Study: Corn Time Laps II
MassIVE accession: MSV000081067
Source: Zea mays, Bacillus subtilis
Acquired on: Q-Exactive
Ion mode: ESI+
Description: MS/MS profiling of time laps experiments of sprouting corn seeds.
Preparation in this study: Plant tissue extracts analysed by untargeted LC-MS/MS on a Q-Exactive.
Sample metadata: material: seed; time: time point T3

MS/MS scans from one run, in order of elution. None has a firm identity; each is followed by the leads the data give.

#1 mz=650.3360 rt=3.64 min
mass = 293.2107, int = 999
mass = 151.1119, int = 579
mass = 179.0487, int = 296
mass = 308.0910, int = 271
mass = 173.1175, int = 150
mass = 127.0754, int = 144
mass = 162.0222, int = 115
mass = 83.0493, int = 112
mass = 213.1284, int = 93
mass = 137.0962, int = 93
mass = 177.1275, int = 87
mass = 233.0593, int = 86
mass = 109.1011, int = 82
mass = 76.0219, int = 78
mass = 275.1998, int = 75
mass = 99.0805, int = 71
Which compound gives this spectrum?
Low-mass fragments fit 109.1011 C8H13+. Tentative formulas, best first: C30H52NO14+, score 0.18; C34H52NO9S+, score 0.17. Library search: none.

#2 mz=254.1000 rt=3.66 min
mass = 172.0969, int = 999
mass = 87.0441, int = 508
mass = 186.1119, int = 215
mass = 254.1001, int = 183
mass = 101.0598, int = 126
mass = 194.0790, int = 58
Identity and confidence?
[M+Na]+ of C10H17NO5; best candidate, uncertain: 2-[acetyl(2-acetyloxyethyl)amino]ethyl acetate, CC(=O)OCCN(CCOC(C)=O)C(C)=O. Class: Carboxylic acids and derivatives. Estimated probability 0.65.
Peaks:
  87.0441 = C4H7O2+
  101.0598 = C5H9O2+
  172.0969 = C8H14NO3+ (C2H3NaO2 lost)
  186.1119 = C9H16NO3+ (CHNaO2 lost)
  194.0790 = C8H13NNaO3+ (C2H4O2 lost)
  254.1001 = C10H17NNaO5+ precursor
Ranked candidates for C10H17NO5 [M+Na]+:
  2-[acetyl(2-acetyloxyethyl)amino]ethyl acetate, CC(=O)OCCN(CCOC(C)=O)C(C)=O: 0.65
  other: 0.35

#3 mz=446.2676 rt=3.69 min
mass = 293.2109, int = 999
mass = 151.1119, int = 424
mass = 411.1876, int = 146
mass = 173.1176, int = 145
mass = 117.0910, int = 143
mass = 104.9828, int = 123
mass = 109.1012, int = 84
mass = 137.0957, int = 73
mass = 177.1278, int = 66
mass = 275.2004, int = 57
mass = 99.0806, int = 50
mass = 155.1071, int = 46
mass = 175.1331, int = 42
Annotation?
Ion formula probably C24H36N3O5+. Estimated probability 0.51.
Peaks:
  99.0806 = C6H11O+
  104.9828 = C2HO5+
  109.1012 = C8H13+
  117.0910 = C6H13O2+
  137.0957 = C9H13O+
  151.1119 = C10H15O+
  155.1071 = C9H15O2+
  173.1176 = C9H17O3+
  175.1331 = C9H19O3+
  177.1278 = C12H17O+
  275.2004 = C18H27O2+
  293.2109 = C18H29O3+

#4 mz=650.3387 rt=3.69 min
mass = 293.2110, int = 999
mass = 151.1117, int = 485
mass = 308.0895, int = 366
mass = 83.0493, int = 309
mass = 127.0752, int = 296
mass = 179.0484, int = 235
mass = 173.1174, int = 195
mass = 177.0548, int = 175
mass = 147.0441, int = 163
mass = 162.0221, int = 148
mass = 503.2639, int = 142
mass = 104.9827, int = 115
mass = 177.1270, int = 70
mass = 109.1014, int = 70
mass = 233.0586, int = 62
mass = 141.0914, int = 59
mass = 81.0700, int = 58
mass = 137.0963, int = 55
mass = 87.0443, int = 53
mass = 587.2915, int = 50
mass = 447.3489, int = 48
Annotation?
Low-mass fragments fit 141.0914 C8H13O2+, 109.1014 C8H13+, 87.0443 C4H7O2+, 81.0700 C6H9+. No confident formula. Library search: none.

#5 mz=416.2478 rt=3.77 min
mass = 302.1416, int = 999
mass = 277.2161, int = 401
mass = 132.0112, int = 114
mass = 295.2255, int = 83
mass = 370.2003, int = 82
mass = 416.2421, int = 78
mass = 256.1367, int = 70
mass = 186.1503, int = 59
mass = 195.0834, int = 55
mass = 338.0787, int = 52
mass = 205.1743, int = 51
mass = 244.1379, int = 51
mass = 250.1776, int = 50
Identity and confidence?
Tentative formulas, best first: C21H38NO5S+, score 0.28. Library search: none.

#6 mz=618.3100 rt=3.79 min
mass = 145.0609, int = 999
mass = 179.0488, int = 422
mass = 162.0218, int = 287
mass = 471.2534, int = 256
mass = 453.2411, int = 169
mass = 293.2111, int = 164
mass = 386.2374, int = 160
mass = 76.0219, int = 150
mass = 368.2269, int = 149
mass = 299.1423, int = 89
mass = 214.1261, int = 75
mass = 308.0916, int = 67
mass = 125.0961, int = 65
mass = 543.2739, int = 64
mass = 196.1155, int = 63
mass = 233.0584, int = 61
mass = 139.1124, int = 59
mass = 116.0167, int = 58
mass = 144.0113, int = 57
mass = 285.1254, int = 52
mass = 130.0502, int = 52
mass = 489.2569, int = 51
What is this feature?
Low-mass fragments fit 145.0609 C5H9N2O3+, 139.1124 C9H15O+, 130.0502 C5H8NO3+. No confident formula. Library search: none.

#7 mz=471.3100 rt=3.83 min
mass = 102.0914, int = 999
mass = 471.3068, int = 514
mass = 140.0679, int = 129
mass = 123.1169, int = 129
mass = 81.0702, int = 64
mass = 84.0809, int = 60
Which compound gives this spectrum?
Ion formula probably C24H43N2O7+. Estimated probability 0.80.
Peaks:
  81.0702 = C6H9+
  84.0809 = C5H10N+
  102.0914 = C5H12NO+
  123.1169 = C9H15+
  471.3068 = C24H43N2O7+ precursor

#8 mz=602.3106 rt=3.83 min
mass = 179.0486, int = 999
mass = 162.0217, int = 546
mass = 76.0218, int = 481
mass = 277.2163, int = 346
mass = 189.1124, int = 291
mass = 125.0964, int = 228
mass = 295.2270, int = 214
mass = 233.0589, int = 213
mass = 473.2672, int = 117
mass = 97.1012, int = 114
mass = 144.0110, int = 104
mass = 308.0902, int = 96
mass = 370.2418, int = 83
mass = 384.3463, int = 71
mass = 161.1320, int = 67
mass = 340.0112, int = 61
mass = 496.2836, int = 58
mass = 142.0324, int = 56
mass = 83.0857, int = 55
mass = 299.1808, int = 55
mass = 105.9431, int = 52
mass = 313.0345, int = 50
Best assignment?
C28H48N3O9S+; most likely C28H47N3O9S as [M+H]+. No structure assigned. Class: Carboxylic acids and derivatives. Estimated probability 0.73.
Peaks:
  76.0218 = C2H6NS+
  83.0857 = C6H11+
  97.1012 = C7H13+
  125.0964 = C8H13O+
  142.0324 = C6H8NOS+
  144.0110 = C5H6NO2S+
  161.1320 = C12H17+
  162.0217 = C5H8NO3S+
  189.1124 = C9H17O4+
  277.2163 = C18H29O2+
  295.2270 = C18H31O3+
  473.2672 = C23H41N2O6S+
Ranked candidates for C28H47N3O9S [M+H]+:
  CCCCCC(=O)CC(C=CCCCCCCCC(=O)O)SCC(NC(=O)CCC(N)C(=O)O)C(=O)NCC(=O)O (in silico): 0.06
  CCCCCC=CC(CC(=O)CCCCCCCC(=O)O)SCC(NC(=O)CCC(N)C(=O)O)C(=O)NCC(=O)O (in silico): 0.06
  other: 0.88

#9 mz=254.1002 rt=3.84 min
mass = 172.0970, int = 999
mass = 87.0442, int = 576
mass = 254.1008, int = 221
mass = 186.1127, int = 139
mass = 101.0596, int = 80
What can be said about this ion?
[M+Na]+ of C10H17NO5; best candidate, uncertain: 2-[acetyl(2-acetyloxyethyl)amino]ethyl acetate, CC(=O)OCCN(CCOC(C)=O)C(C)=O. Class: Carboxylic acids and derivatives. Estimated probability 0.65.
Peaks:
  87.0442 = C4H7O2+
  101.0596 = C5H9O2+
  172.0970 = C8H14NO3+ (C2H3NaO2 lost)
  186.1127 = C9H16NO3+ (CHNaO2 lost)
  254.1008 = C10H17NNaO5+ precursor
Ranked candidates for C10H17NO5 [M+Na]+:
  2-[acetyl(2-acetyloxyethyl)amino]ethyl acetate, CC(=O)OCCN(CCOC(C)=O)C(C)=O: 0.65
  other: 0.35

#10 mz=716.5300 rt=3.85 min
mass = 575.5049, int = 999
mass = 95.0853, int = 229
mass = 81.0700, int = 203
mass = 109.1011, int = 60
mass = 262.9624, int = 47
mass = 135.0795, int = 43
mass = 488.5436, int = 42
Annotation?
Low-mass fragments fit 109.1011 C8H13+, 95.0853 C7H11+, 81.0700 C6H9+. No confident formula. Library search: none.

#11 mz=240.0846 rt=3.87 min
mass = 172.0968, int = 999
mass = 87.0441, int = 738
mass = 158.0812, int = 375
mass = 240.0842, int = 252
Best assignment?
C9H15NNaO5+; most likely C9H15NO5 as [M+Na]+. No structure assigned. Class: Carboxylic acids and derivatives. This ion alone may not settle the call. Estimated probability 0.84.
Peaks:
  87.0441 = C4H7O2+
  158.0812 = C7H12NO3+ (C2H3NaO2 lost)
  172.0968 = C8H14NO3+ (CHNaO2 lost)
  240.0842 = C9H15NNaO5+ precursor

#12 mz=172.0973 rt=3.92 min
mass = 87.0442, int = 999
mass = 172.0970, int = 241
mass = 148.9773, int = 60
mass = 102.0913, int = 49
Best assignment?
Ion formula C8H14NO3+; adduct and structure open. A better scan would help confirm this. Estimated probability 0.95.
Peaks:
  87.0442 = C4H7O2+ (C4H7NO lost)
  102.0913 = C5H12NO+ (C3H2O2 lost)
  172.0970 = C8H14NO3+ precursor

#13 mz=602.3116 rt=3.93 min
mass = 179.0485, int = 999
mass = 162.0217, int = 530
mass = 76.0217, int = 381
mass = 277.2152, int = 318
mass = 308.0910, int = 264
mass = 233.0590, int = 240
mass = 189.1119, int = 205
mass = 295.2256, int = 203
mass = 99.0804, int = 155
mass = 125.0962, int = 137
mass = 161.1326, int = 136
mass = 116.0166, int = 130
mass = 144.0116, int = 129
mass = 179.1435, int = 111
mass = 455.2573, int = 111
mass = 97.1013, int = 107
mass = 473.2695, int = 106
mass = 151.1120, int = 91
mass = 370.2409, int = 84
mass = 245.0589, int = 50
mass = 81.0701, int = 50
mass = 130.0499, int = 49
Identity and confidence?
C28H48N3O9S+; most likely C28H47N3O9S as [M+H]+. No structure assigned. Class: Carboxylic acids and derivatives. Estimated probability 0.75.
Peaks:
  76.0217 = C2H6NS+
  81.0701 = C6H9+
  97.1013 = C7H13+
  99.0804 = C6H11O+
  116.0166 = C4H6NOS+
  125.0962 = C8H13O+
  130.0499 = C5H8NO3+
  144.0116 = C5H6NO2S+
  151.1120 = C10H15O+
  161.1326 = C12H17+
  162.0217 = C5H8NO3S+
  179.1435 = C12H19O+
  189.1119 = C9H17O4+
  370.2409 = C20H36NO3S+
  455.2573 = C23H39N2O5S+
  473.2695 = C23H41N2O6S+
Ranked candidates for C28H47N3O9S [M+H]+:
  CCCCCC(=O)CC(C=CCCCCCCCC(=O)O)SCC(NC(=O)CCC(N)C(=O)O)C(=O)NCC(=O)O (in silico): 0.06
  CCCCCC=CC(CC(=O)CCCCCCCC(=O)O)SCC(NC(=O)CCC(N)C(=O)O)C(=O)NCC(=O)O (in silico): 0.06
  other: 0.88

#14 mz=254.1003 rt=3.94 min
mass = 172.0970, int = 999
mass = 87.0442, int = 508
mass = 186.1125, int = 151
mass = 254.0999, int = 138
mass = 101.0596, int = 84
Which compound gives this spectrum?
[M+Na]+ of C10H17NO5; best candidate, uncertain: 2-[acetyl(2-acetyloxyethyl)amino]ethyl acetate, CC(=O)OCCN(CCOC(C)=O)C(C)=O. Class: Carboxylic acids and derivatives. Estimated probability 0.65.
Peaks:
  87.0442 = C4H7O2+
  101.0596 = C5H9O2+
  172.0970 = C8H14NO3+ (C2H3NaO2 lost)
  186.1125 = C9H16NO3+ (CHNaO2 lost)
  254.0999 = C10H17NNaO5+ precursor
Ranked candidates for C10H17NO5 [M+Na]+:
  2-[acetyl(2-acetyloxyethyl)amino]ethyl acetate, CC(=O)OCCN(CCOC(C)=O)C(C)=O: 0.65
  other: 0.35

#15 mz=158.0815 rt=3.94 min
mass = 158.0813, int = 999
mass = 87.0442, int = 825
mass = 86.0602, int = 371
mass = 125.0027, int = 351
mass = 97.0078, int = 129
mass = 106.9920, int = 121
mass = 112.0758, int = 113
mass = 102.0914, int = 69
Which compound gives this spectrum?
Ion formula probably C7H12NO3+. Estimated probability 0.76.
Peaks:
  86.0602 = C4H8NO+ (C3H4O2 lost)
  87.0442 = C4H7O2+ (C3H5NO lost)
  102.0914 = C5H12NO+ (C2O2 lost)
  112.0758 = C6H10NO+ (CH2O2 lost)
  158.0813 = C7H12NO3+ precursor

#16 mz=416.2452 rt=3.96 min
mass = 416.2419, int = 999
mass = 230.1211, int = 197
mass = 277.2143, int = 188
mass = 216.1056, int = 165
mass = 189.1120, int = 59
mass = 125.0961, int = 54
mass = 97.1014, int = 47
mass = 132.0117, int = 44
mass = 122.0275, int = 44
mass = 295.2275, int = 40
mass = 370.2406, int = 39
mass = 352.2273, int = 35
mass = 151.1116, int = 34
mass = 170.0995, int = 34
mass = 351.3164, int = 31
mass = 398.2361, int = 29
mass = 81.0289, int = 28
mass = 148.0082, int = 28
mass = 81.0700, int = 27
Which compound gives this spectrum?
Losses from the precursor: H2O to 398.2361, CH2O2 to 370.2406. Low-mass fragments fit 97.1014 C7H13+, 81.0700 C6H9+. No confident formula. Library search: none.

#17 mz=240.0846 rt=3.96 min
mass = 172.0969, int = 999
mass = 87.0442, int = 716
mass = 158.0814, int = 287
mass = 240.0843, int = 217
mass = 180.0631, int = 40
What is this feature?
C9H15NNaO5+; most likely C9H15NO5 as [M+Na]+. No structure assigned. Class: Carboxylic acids and derivatives. This ion alone may not settle the call. Estimated probability 0.87.
Peaks:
  87.0442 = C4H7O2+
  158.0814 = C7H12NO3+ (C2H3NaO2 lost)
  172.0969 = C8H14NO3+ (CHNaO2 lost)
  180.0631 = C7H11NNaO3+ (C2H4O2 lost)
  240.0843 = C9H15NNaO5+ precursor

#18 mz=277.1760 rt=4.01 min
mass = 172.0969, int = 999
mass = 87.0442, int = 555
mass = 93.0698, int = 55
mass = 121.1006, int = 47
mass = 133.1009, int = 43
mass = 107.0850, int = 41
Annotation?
Ion formula probably C12H25N2O5+. Estimated probability 0.90.
Peaks:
  87.0442 = C4H7O2+
  93.0698 = C7H9+
  107.0850 = C8H11+
  121.1006 = C9H13+
  133.1009 = C10H13+
  172.0969 = C8H14NO3+

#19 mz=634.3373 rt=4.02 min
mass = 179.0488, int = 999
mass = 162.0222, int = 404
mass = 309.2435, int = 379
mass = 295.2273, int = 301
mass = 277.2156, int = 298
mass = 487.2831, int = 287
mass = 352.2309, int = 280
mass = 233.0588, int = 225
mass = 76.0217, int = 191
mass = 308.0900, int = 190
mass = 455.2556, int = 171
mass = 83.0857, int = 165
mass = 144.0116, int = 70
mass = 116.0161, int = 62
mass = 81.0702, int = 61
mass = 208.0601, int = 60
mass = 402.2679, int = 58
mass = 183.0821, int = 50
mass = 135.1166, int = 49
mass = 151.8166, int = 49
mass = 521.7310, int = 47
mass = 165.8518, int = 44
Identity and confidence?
Ion formula probably C29H52N3O10S+. Estimated probability 0.59.
Peaks:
  76.0217 = C2H6NS+
  81.0702 = C6H9+
  83.0857 = C6H11+
  116.0161 = C4H6NOS+
  135.1166 = C10H15+
  144.0116 = C5H6NO2S+
  162.0222 = C5H8NO3S+
  208.0601 = C10H10NO4+
  277.2156 = C18H29O2+
  295.2273 = C18H31O3+
  308.0900 = C10H18N3O6S+
  309.2435 = C19H33O3+
  352.2309 = C20H34NO2S+
  402.2679 = C21H40NO4S+
Ranked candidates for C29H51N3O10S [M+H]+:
  CCCCCC(O)C(CC(=O)CCCCCCCCC(=O)OC)SCC(NC(=O)CCC(N)C(=O)O)C(=O)NCC(=O)O (in silico): 0.08
  CCCCCCC(=O)CC(SCC(NC(=O)CCC(N)C(=O)O)C(=O)NCC(=O)O)C(O)CCCCCCCC(=O)OC (in silico): 0.04
  other: 0.88

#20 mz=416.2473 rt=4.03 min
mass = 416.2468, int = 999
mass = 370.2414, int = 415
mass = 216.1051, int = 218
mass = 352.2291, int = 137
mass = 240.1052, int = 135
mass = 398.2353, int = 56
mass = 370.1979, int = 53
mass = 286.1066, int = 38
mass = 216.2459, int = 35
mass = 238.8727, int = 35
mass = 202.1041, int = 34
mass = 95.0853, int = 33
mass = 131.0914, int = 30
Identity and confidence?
Ion formula probably C21H38NO5S+. A better scan would help confirm this. Estimated probability 0.75.
Peaks:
  95.0853 = C7H11+
  216.1051 = C10H18NO2S+
  240.1052 = C12H18NO2S+
  352.2291 = C20H34NO2S+ (CH2O2 + H2O lost)
  370.2414 = C20H36NO3S+ (CH2O2 lost)
  398.2353 = C21H36NO4S+ (H2O lost)
  416.2468 = C21H38NO5S+ precursor

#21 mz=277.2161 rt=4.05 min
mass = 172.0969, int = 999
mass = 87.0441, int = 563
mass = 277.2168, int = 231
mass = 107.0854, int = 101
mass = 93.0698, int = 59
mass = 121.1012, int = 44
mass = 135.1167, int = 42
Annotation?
Ion formula C18H29O2+; adduct and structure open. A better scan would help confirm this. Some main peaks are unassigned, so the spectrum may be mixed.

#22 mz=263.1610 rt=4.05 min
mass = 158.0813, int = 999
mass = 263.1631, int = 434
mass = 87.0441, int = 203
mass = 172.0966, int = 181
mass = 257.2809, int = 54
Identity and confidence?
Ion formula probably C11H23N2O5+. Estimated probability 0.80.
Peaks:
  87.0441 = C4H7O2+
  158.0813 = C7H12NO3+
  172.0966 = C8H14NO3+ (C3H9NO2 lost)
  263.1631 = C11H23N2O5+ precursor
Ranked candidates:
  NCCOCCOCCNC(=O)CCCC(=O)O as [M+H]+: 0.06
  2-(butanoylamino)-5-ethoxy-5-oxopentanoic acid, CCCC(=O)NC(CCC(=O)OCC)C(=O)O as [M+NH4]+: 0.06
  other: 0.88
